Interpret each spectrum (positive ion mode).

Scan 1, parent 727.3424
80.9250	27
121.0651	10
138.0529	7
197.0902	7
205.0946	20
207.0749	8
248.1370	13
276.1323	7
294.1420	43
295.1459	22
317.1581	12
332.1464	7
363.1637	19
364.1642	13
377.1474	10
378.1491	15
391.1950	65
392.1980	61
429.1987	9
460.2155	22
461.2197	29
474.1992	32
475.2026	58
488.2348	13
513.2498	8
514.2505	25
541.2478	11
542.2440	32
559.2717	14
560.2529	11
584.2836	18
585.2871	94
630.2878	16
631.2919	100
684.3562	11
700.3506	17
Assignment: Ion formula probably C37H48N6NaO8+. Class: Peptidomimetics. It comes off at 9.3 min.
Peak formulas, by exact mass: 121.0651 C8H9O+; 138.0529 C5H9NNaO2+; 197.0902 C7H14N2NaO3+; 205.0946 C9H14N2NaO2+; 207.0749 C8H12N2NaO3+; 248.1370 C11H19N3NaO2+; 276.1323 C12H19N3NaO3+; 364.1642 C19H23N3NaO3+; 377.1474 C20H22N2NaO4+; 378.1491 C26H20NO2+; 429.1987 C18H29N4O8+; 514.2505 C34H32N3O2+; 542.2440 C35H32N3O3+; 559.2717 C35H35N4O3+; 560.2529 C33H35N3NaO4+; 584.2836 C31H39N5NaO5+

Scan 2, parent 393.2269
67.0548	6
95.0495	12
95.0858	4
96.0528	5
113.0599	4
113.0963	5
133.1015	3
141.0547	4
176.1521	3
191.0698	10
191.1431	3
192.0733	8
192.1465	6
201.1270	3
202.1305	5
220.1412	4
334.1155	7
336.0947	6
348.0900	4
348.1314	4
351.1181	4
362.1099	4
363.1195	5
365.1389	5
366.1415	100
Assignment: Likely formula C22H32O6 ([M+H]+, ion C22H33O6+). Much of the strong signal is not assigned to this ion. It comes off at 9.2 min.

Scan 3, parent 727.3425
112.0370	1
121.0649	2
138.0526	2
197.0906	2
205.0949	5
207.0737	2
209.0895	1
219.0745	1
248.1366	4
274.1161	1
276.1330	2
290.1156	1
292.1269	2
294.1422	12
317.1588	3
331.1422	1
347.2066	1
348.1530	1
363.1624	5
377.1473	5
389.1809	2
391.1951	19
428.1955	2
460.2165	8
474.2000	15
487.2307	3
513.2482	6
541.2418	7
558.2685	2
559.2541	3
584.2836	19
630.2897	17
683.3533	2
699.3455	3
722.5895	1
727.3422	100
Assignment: Tentatively Antibiotic A-54556B, CC=CC=CC=CC(=O)NC(Cc1ccccc1)C(=O)NC1COC(=O)C2CCCN2C(=O)C(C)NC(=O)C(C)N(C)C(=O)C2CCCN2C1=O or a related isomer (C37H48N6O8, [M+Na]+). Class: Peptidomimetics. It comes off at 9.3 min.
Peak formulas, by exact mass: 112.0370 C3H7NNaO2+; 121.0649 C8H9O+; 138.0526 C5H9NNaO2+; 197.0906 C7H14N2NaO3+; 205.0949 C9H14N2NaO2+; 207.0737 C8H12N2NaO3+; 209.0895 C8H14N2NaO3+; 219.0745 C9H12N2NaO3+; 274.1161 C12H17N3NaO3+; 276.1330 C12H19N3NaO3+; 290.1156 C17H17NNaO2+; 292.1269 C12H19N3NaO4+; 317.1588 C14H22N4NaO3+; 331.1422 C19H20N2NaO2+; 348.1530 C15H23N3NaO5+; 363.1624 C12H23N6O7+; 377.1473 C20H22N2NaO4+; 389.1809 C17H26N4NaO5+; 428.1955 C24H27N3NaO3+; 460.2165 C20H31N5NaO6+; 558.2685 C29H37N5NaO5+; 584.2836 C31H39N5NaO5+; 630.2897 C32H41N5NaO7+; 683.3533 C36H48N6NaO6+; 727.3422 C37H48N6NaO8+ precursor
Ranked candidates for C37H48N6O8 [M+Na]+: Antibiotic A-54556B, CC=CC=CC=CC(=O)NC(Cc1ccccc1)C(=O)NC1COC(=O)C2CCCN2C(=O)C(C)NC(=O)C(C)N(C)C(=O)C2CCCN2C1=O (0.62); other (0.38)

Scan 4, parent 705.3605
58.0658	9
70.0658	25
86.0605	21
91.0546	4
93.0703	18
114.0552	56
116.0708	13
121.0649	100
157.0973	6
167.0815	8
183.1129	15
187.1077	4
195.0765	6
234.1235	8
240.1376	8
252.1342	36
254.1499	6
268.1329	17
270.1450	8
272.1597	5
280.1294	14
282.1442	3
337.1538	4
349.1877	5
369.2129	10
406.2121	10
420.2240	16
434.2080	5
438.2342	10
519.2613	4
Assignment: Tentatively Antibiotic A-54556B, CC=CC=CC=CC(=O)NC(Cc1ccccc1)C(=O)NC1COC(=O)C2CCCN2C(=O)C(C)NC(=O)C(C)N(C)C(=O)C2CCCN2C1=O or a related isomer (C37H48N6O8, [M+H]+). Class: Peptidomimetics. It comes off at 9.3 min.
Peak formulas, by exact mass: 58.0658 C3H8N+; 70.0658 C4H8N+; 86.0605 C4H8NO+; 91.0546 C7H7+; 93.0703 C7H9+; 114.0552 C5H8NO2+; 116.0708 C5H10NO2+; 121.0649 C8H9O+; 157.0973 C7H13N2O2+; 167.0815 C8H11N2O2+; 183.1129 C9H15N2O2+; 195.0765 C9H11N2O3+; 234.1235 C12H16N3O2+; 252.1342 C12H18N3O3+; 254.1499 C12H20N3O3+; 268.1329 C17H18NO2+; 270.1450 C12H20N3O4+; 280.1294 C13H18N3O4+; 349.1877 C17H25N4O4+; 369.2129 C17H29N4O5+; 406.2121 C24H28N3O3+; 420.2240 C20H30N5O5+; 434.2080 C25H28N3O4+; 438.2342 C20H32N5O6+; 519.2613 C29H35N4O5+
Ranked candidates for C37H48N6O8 [M+H]+: Antibiotic A-54556B, CC=CC=CC=CC(=O)NC(Cc1ccccc1)C(=O)NC1COC(=O)C2CCCN2C(=O)C(C)NC(=O)C(C)N(C)C(=O)C2CCCN2C1=O (0.70); other (0.30)

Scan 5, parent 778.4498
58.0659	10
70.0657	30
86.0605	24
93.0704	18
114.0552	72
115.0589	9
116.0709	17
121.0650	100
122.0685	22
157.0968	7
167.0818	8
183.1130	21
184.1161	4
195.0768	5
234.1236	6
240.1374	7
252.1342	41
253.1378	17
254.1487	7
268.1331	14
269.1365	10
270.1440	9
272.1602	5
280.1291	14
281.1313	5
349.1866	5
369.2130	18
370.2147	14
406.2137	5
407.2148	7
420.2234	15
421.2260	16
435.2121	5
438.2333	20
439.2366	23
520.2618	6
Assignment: Fragments with one fitting formula: 167.0818 C8H11N2O2+, 121.0650 C8H9O+, 116.0709 C5H10NO2+, 114.0552 C5H8NO2+, 93.0704 C7H9+, 86.0605 C4H8NO+. It comes off at 9.3 min.

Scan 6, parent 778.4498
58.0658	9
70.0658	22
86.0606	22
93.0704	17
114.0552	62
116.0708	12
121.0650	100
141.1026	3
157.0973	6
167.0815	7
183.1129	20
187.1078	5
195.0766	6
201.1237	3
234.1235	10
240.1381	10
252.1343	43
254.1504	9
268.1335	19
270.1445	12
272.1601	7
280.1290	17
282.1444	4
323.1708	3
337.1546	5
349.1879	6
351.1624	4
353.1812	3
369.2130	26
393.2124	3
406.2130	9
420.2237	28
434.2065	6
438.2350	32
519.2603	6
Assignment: Fragments with one fitting formula: 167.0815 C8H11N2O2+, 157.0973 C7H13N2O2+, 121.0650 C8H9O+, 116.0708 C5H10NO2+, 114.0552 C5H8NO2+, 93.0704 C7H9+, 86.0606 C4H8NO+. It comes off at 9.3 min.

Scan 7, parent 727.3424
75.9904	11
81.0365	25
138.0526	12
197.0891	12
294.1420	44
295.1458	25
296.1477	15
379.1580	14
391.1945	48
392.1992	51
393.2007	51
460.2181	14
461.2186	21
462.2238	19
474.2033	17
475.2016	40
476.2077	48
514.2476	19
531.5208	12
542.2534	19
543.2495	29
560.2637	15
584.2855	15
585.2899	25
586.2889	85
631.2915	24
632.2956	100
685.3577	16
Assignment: Likely formula C37H48N6O8 ([M+Na]+, ion C37H48N6NaO8+). It comes off at 9.3 min.
Peak formulas, by exact mass: 138.0526 C5H9NNaO2+; 379.1580 C12H23N6O8+; 392.1992 C26H27NNaO+; 460.2181 C20H31N5NaO6+; 462.2238 C23H32N3O7+; 476.2077 C28H30NO6+; 514.2476 C32H33N3NaO2+; 543.2495 C32H35N2O6+; 584.2855 C31H39N5NaO5+; 585.2899 C28H42N4NaO8+
Ranked candidates for C37H48N6O8 [M+Na]+: Antibiotic A-54556B, CC=CC=CC=CC(=O)NC(Cc1ccccc1)C(=O)NC1COC(=O)C2CCCN2C(=O)C(C)NC(=O)C(C)N(C)C(=O)C2CCCN2C1=O (0.48); other (0.52)

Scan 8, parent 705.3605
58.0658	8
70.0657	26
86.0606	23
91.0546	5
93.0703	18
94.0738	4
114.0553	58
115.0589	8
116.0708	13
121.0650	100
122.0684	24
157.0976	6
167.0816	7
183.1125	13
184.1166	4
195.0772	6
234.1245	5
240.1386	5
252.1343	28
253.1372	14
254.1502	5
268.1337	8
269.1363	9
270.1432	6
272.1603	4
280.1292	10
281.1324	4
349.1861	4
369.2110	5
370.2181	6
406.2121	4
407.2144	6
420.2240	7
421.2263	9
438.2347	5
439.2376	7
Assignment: Tentatively Antibiotic A-54556B, CC=CC=CC=CC(=O)NC(Cc1ccccc1)C(=O)NC1COC(=O)C2CCCN2C(=O)C(C)NC(=O)C(C)N(C)C(=O)C2CCCN2C1=O or a related isomer (C37H48N6O8, [M+H]+). Class: Peptidomimetics. It comes off at 9.3 min.
Peak formulas, by exact mass: 58.0658 C3H8N+; 70.0657 C4H8N+; 86.0606 C4H8NO+; 91.0546 C7H7+; 93.0703 C7H9+; 114.0553 C5H8NO2+; 116.0708 C5H10NO2+; 121.0650 C8H9O+; 157.0976 C7H13N2O2+; 167.0816 C8H11N2O2+; 183.1125 C9H15N2O2+; 195.0772 C9H11N2O3+; 234.1245 C12H16N3O2+; 240.1386 C16H18NO+; 252.1343 C12H18N3O3+; 254.1502 C12H20N3O3+; 268.1337 C17H18NO2+; 269.1363 C10H17N6O3+; 280.1292 C13H18N3O4+; 370.2181 C14H32N3O8+; 407.2144 C16H31N4O8+; 420.2240 C20H30N5O5+; 438.2347 C20H32N5O6+; 439.2376 C29H31N2O2+
Ranked candidates for C37H48N6O8 [M+H]+: Antibiotic A-54556B, CC=CC=CC=CC(=O)NC(Cc1ccccc1)C(=O)NC1COC(=O)C2CCCN2C(=O)C(C)NC(=O)C(C)N(C)C(=O)C2CCCN2C1=O (0.56); other (0.44)

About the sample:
Instrument: Q Exactive HF
Preparation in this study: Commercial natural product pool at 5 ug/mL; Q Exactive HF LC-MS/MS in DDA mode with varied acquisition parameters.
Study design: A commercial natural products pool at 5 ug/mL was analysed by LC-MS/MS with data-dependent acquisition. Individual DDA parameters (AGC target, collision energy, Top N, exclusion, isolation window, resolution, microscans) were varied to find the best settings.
Sample: dose: 5 ug/mL; method: DDA, isotope exclusion off; material: commercial natural products pool
Project: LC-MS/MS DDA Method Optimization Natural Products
